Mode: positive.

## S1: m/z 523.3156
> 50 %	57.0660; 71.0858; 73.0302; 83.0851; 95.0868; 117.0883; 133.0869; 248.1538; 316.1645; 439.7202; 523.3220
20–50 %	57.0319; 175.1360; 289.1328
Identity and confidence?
By mass alone: 95.0868 C7H11+, 83.0851 C6H11+, 71.0858 C5H11+, 57.0319 C3H5O+. Formula: undetermined. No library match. RT 181 s.

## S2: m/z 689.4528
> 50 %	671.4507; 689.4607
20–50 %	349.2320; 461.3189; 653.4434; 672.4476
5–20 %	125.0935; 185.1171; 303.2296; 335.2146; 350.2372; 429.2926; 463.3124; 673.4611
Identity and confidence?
Best ion formula, uncertain: C40H65O9+. A better scan would help confirm this. RT 186 s.

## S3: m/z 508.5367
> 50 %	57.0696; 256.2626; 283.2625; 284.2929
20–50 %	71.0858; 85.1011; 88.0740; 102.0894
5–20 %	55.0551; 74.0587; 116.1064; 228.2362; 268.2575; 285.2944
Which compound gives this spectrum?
By mass alone: 88.0740 C4H10NO+, 85.1011 C6H13+, 74.0587 C3H8NO+, 71.0858 C5H11+, 57.0696 C4H9+, 55.0551 C4H7+. Formula: undetermined. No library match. RT 190 s.

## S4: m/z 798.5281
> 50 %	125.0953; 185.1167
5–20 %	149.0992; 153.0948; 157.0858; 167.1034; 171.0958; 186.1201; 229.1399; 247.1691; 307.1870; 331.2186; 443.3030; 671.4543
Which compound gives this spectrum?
[M+NH4]+ of C43H72O12; a weak lead is COC(=O)C(C)C1OC(CC2CC(OC)C(C)C3(O2)OC(C)(C2CCC(C)(C4OC(C5OC(O)(COC(C)=O)C(C)CC5C)CC4C)O2)CC3C)CCC1C or something close to it. A better scan would help confirm this. RT 195 s.
Fragment ions: 671.4543 = C40H63O8+ | 307.1870 = C18H27O4+ | 247.1691 = C16H23O2+ | 185.1167 = C10H17O3+ | 157.0858 = C8H13O3+ | 125.0953 = C8H13O+
Possible structures for C43H72O12 [M+NH4]+ (probability): COC(=O)C(C)C1OC(CC2CC(OC)C(C)C3(O2)OC(C)(C2CCC(C)(C4OC(C5OC(O)(COC(C)=O)C(C)CC5C)CC4C)O2)CC3C)CCC1C 0.28 | not listed 0.72

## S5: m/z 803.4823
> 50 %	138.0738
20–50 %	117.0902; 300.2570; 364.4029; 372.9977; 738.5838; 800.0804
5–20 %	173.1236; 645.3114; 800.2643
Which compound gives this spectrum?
Best ion formula, uncertain: C43H72NaO12+. This ion alone may not settle the call. RT 195 s.

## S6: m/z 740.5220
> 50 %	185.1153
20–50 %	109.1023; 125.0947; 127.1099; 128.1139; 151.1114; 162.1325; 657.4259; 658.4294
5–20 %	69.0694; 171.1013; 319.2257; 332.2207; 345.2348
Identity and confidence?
By mass alone: 109.1023 C8H13+, 69.0694 C5H9+. Formula: undetermined. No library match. RT 195 s.

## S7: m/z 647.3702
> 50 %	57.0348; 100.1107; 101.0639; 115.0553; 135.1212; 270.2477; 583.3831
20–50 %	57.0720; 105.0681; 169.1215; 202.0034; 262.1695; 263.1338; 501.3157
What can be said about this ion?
Precursor loses C6H10O4 to 501.3157. By mass alone: 100.1107 C6H14N+, 57.0348 C3H5O+. Formula: undetermined. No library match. RT 201 s.

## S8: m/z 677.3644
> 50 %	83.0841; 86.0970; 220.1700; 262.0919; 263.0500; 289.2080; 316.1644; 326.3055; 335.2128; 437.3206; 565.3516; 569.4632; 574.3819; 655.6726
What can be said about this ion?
Best ion formula, uncertain: C41H49N4O5+. A better scan would help confirm this. RT 207 s.
Fragment ions: 574.3819 = C39H48N3O+ | 565.3516 = C36H45N4O2+ | 335.2128 = C22H27N2O+ | 316.1644 = C17H22N3O3+ | 220.1700 = C14H22NO+ | 86.0970 = C5H12N+ | 83.0841 = C6H11+

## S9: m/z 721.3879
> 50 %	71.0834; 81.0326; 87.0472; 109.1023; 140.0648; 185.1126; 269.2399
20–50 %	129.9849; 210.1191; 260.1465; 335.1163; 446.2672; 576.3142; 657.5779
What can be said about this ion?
By mass alone: 109.1023 C8H13+. Formula: undetermined. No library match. RT 210 s.

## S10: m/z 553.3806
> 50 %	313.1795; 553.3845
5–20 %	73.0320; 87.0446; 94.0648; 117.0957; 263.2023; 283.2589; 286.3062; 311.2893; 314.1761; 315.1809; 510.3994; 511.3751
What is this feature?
[M+Na]+ of C33H54O5; a weak lead is vitamin e succinate, Cc1c(C)c2c(c(C)c1OC(=O)CCC(=O)O)CCC(C)(CCCC(C)CCCC(C)CCCC(C)C)O2 or something close to it. A better scan would help confirm this. RT 212 s.
Fragment ions: 553.3845 = C33H54NaO5+ precursor | 511.3751 = C31H52NaO4+ loss of C2H2O | 263.2023 = C17H27O2+ | 87.0446 = C4H7O2+
Possible structures for C33H54O5 [M+Na]+ (probability): vitamin e succinate, Cc1c(C)c2c(c(C)c1OC(=O)CCC(=O)O)CCC(C)(CCCC(C)CCCC(C)CCCC(C)C)O2 0.52 | not listed 0.48

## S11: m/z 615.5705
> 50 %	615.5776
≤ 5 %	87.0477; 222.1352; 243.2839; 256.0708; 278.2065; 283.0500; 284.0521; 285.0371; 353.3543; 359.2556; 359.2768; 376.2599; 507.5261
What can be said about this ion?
Formula: undetermined. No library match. RT 222 s.

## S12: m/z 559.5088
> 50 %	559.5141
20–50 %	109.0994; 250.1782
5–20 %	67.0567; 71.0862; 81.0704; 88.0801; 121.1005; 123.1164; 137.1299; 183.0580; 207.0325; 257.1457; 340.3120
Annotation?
Best ion formula, uncertain: C34H68N2NaO2+. This ion alone may not settle the call. RT 223 s.

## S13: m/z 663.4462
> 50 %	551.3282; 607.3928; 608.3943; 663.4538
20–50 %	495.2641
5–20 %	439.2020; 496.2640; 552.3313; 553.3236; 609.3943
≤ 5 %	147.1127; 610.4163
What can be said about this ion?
[M+H]+ of C42H63O4P, probably Tris(2,4-di-tert-butylphenyl)phosphate, CC(C)(C)c1ccc(OP(=O)(Oc2ccc(C(C)(C)C)cc2C(C)(C)C)Oc2ccc(C(C)(C)C)cc2C(C)(C)C)c(C(C)(C)C)c1. Class: Organic phosphoric acids and derivatives. RT 226 s.
Fragment ions: 663.4538 = C42H64O4P+ precursor | 607.3928 = C38H56O4P+ loss of C4H8 | 551.3282 = C34H48O4P+ | 495.2641 = C30H40O4P+ | 439.2020 = C26H32O4P+
Possible structures for C42H63O4P [M+H]+ (probability): Tris(2,4-di-tert-butylphenyl)phosphate, CC(C)(C)c1ccc(OP(=O)(Oc2ccc(C(C)(C)C)cc2C(C)(C)C)Oc2ccc(C(C)(C)C)cc2C(C)(C)C)c(C(C)(C)C)c1 0.88 | not listed 0.12

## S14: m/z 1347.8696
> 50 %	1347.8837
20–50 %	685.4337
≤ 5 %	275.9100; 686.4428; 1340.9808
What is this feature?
The ion is C84H126NaO8P2+. This ion alone may not settle the call. RT 226 s.

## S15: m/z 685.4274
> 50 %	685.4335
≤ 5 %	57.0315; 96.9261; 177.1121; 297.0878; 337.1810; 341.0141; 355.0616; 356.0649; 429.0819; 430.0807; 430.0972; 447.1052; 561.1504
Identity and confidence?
Best ion formula, uncertain: C42H63NaO4P+. This ion alone may not settle the call. RT 236 s.

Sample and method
Species: Antarctic bacteria
MS platform: Agilent QTOF
Treatment: sodium nitroprusside (SNP)
Study: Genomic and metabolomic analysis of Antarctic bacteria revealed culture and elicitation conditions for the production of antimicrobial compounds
